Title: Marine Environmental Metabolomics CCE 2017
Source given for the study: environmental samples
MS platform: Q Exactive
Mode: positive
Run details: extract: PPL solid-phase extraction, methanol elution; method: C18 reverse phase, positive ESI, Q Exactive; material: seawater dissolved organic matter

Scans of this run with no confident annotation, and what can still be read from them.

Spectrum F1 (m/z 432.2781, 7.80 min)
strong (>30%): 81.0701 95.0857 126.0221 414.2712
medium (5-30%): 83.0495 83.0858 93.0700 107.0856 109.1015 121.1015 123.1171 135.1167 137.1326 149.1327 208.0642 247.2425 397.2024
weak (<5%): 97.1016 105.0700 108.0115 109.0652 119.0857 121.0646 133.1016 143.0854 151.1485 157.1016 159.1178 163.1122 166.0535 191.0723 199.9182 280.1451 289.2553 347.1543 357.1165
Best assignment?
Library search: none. No formula scored well. Low-mass fragments fit 149.1327 C11H17+, 137.1326 C10H17+, 135.1167 C10H15+, 123.1171 C9H15+, 121.1015 C9H13+, 109.1015 C8H13+, 107.0856 C8H11+, 95.0857 C7H11+, 93.0700 C7H9+, 83.0858 C6H11+, 83.0495 C5H7O+, 81.0701 C6H9+.

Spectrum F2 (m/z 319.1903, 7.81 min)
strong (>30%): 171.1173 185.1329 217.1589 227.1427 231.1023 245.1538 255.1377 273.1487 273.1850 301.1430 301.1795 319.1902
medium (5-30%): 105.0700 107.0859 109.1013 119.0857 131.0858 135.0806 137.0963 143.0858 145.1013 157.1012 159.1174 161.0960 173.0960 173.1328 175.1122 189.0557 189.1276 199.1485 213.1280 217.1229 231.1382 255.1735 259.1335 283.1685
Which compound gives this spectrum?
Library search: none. No formula scored well. Low-mass fragments fit 173.1328 C13H17+, 171.1173 C13H15+, 159.1174 C12H15+, 143.0858 C11H11+, 137.0963 C9H13O+, 135.0806 C9H11O+, 131.0858 C10H11+, 119.0857 C9H11+, 109.1013 C8H13+, 107.0859 C8H11+, 105.0700 C8H9+.

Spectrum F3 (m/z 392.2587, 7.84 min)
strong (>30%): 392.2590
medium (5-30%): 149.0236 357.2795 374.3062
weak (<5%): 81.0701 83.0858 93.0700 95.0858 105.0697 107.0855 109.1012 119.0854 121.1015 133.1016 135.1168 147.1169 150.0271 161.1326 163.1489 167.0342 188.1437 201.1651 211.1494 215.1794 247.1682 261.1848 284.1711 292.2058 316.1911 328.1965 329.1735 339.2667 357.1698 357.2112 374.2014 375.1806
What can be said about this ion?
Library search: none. No formula scored well. Low-mass fragments fit 163.1489 C12H19+, 161.1326 C12H17+, 147.1169 C11H15+, 135.1168 C10H15+, 133.1016 C10H13+, 121.1015 C9H13+, 119.0854 C9H11+, 109.1012 C8H13+, 107.0855 C8H11+, 105.0697 C8H9+, 95.0858 C7H11+, 93.0700 C7H9+, 81.0701 C6H9+.

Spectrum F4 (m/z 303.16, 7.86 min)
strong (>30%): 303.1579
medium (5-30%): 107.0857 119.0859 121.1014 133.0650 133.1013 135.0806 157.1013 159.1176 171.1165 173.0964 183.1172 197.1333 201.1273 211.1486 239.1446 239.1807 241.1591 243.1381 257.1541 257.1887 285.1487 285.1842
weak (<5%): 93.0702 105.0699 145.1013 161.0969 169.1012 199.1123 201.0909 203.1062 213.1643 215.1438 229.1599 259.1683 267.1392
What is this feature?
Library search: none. No formula scored well. Low-mass fragments fit 171.1165 C13H15+, 169.1012 C13H13+, 159.1176 C12H15+, 135.0806 C9H11O+, 133.1013 C10H13+, 121.1014 C9H13+, 119.0859 C9H11+, 107.0857 C8H11+, 105.0699 C8H9+, 93.0702 C7H9+.

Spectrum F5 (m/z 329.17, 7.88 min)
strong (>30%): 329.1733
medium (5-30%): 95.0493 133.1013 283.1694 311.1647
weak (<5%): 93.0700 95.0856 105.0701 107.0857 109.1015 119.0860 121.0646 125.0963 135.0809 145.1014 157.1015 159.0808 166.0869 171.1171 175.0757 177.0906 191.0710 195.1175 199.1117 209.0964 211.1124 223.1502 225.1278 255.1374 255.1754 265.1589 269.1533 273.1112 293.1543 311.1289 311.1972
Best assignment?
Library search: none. No formula scored well. Low-mass fragments fit 171.1171 C13H15+, 166.0869 C9H12NO2+, 135.0809 C9H11O+, 133.1013 C10H13+, 125.0963 C8H13O+, 119.0860 C9H11+, 109.1015 C8H13+, 107.0857 C8H11+, 105.0701 C8H9+, 95.0856 C7H11+, 95.0493 C6H7O+, 93.0700 C7H9+.

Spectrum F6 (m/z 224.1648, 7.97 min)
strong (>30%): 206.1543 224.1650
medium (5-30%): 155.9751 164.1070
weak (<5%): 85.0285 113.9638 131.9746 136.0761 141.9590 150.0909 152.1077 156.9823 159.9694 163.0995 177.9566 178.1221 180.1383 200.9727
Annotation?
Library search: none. No formula scored well. Low-mass fragments fit 164.1070 C10H14NO+, 152.1077 C9H14NO+.

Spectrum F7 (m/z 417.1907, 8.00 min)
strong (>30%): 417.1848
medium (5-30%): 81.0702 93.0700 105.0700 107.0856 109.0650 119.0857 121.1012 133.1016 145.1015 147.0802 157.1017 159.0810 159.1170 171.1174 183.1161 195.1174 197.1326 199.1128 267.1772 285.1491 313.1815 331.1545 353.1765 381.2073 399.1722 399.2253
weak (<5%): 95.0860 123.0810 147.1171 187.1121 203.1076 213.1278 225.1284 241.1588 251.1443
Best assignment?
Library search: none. No formula scored well. Low-mass fragments fit 171.1174 C13H15+, 159.1170 C12H15+, 147.1171 C11H15+, 133.1016 C10H13+, 123.0810 C8H11O+, 121.1012 C9H13+, 119.0857 C9H11+, 109.0650 C7H9O+, 107.0856 C8H11+, 105.0700 C8H9+, 95.0860 C7H11+, 93.0700 C7H9+, 81.0702 C6H9+.

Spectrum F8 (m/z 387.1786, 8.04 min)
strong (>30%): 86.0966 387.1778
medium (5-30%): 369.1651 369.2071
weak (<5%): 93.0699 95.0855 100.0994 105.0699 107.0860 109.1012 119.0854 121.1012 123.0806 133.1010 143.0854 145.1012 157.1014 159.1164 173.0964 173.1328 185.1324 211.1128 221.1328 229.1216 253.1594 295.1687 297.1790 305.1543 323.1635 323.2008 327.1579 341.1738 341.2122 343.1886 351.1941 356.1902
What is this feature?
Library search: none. No formula scored well. Low-mass fragments fit 133.1010 C10H13+, 121.1012 C9H13+, 119.0854 C9H11+, 109.1012 C8H13+, 107.0860 C8H11+, 105.0699 C8H9+, 95.0855 C7H11+, 86.0966 C5H12N+.

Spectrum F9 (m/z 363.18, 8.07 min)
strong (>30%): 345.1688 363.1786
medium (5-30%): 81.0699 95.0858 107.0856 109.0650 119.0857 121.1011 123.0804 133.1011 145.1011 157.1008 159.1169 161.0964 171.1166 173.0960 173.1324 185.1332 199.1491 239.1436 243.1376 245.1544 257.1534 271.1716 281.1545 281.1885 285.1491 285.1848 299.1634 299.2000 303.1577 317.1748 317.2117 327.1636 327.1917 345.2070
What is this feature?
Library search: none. No formula scored well. Low-mass fragments fit 173.1324 C13H17+, 171.1166 C13H15+, 159.1169 C12H15+, 133.1011 C10H13+, 123.0804 C8H11O+, 121.1011 C9H13+, 119.0857 C9H11+, 109.0650 C7H9O+, 107.0856 C8H11+, 95.0858 C7H11+, 81.0699 C6H9+.

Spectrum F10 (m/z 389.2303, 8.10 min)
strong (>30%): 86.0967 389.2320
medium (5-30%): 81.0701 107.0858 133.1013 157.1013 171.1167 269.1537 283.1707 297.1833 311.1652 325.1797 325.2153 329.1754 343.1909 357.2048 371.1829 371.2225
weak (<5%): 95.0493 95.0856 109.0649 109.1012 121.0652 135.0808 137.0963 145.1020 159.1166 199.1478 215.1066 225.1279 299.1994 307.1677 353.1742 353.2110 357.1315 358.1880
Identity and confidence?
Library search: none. No formula scored well. Low-mass fragments fit 171.1167 C13H15+, 159.1166 C12H15+, 137.0963 C9H13O+, 135.0808 C9H11O+, 133.1013 C10H13+, 121.0652 C8H9O+, 109.1012 C8H13+, 109.0649 C7H9O+, 107.0858 C8H11+, 95.0856 C7H11+, 95.0493 C6H7O+, 86.0967 C5H12N+, 81.0701 C6H9+.

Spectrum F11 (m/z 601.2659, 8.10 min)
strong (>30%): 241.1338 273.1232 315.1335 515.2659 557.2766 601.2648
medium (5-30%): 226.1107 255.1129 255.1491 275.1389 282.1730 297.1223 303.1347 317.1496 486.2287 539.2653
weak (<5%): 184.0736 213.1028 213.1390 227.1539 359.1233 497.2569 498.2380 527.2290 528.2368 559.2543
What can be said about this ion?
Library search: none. No formula scored well.

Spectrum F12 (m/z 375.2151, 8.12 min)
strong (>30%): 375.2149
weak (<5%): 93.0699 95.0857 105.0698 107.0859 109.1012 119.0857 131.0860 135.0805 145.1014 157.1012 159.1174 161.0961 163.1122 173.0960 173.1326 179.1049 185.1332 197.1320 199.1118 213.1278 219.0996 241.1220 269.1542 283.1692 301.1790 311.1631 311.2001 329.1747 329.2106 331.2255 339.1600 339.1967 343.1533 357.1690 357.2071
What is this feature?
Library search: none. No formula scored well. Low-mass fragments fit 173.1326 C13H17+, 163.1122 C11H15O+, 159.1174 C12H15+, 135.0805 C9H11O+, 131.0860 C10H11+, 119.0857 C9H11+, 109.1012 C8H13+, 107.0859 C8H11+, 105.0698 C8H9+, 95.0857 C7H11+, 93.0699 C7H9+.

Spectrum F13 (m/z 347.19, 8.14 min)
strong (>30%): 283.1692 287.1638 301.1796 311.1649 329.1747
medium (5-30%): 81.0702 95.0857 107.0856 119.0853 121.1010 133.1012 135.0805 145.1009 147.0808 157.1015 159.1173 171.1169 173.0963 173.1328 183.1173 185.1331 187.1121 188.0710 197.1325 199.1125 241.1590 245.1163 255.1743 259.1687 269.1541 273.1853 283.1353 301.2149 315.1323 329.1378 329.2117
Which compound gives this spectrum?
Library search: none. No formula scored well. Low-mass fragments fit 173.1328 C13H17+, 171.1169 C13H15+, 159.1173 C12H15+, 135.0805 C9H11O+, 133.1012 C10H13+, 121.1010 C9H13+, 119.0853 C9H11+, 107.0856 C8H11+, 95.0857 C7H11+, 81.0702 C6H9+.

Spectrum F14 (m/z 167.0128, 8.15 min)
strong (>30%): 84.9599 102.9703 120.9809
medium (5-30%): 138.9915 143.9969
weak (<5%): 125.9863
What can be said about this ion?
Likely inorganic or metal-containing ion.

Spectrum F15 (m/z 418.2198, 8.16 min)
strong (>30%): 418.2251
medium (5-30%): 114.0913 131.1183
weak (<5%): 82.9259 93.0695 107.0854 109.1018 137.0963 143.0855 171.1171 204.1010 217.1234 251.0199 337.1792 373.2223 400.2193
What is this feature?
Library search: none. No formula scored well. Low-mass fragments fit 171.1171 C13H15+, 143.0855 C11H11+, 137.0963 C9H13O+, 131.1183 C6H15N2O+, 114.0913 C6H12NO+, 109.1018 C8H13+, 107.0854 C8H11+, 93.0695 C7H9+.

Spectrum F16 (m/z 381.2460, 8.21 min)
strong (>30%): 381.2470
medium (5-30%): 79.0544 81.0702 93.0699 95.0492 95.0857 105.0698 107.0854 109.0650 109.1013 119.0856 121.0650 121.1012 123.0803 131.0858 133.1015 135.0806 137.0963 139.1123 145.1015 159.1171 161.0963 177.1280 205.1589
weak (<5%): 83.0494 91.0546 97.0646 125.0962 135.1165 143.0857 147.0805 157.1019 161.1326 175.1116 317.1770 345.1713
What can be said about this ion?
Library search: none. No formula scored well. Low-mass fragments fit 161.1326 C12H17+, 159.1171 C12H15+, 143.0857 C11H11+, 139.1123 C9H15O+, 137.0963 C9H13O+, 135.1165 C10H15+, 135.0806 C9H11O+, 133.1015 C10H13+, 131.0858 C10H11+, 125.0962 C8H13O+, 123.0803 C8H11O+, 121.1012 C9H13+, 121.0650 C8H9O+, 119.0856 C9H11+, 109.1013 C8H13+, 109.0650 C7H9O+, 107.0854 C8H11+, 105.0698 C8H9+, 97.0646 C6H9O+, 95.0857 C7H11+, 95.0492 C6H7O+, 93.0699 C7H9+, 91.0546 C7H7+, 83.0494 C5H7O+, 81.0702 C6H9+, 79.0544 C6H7+.
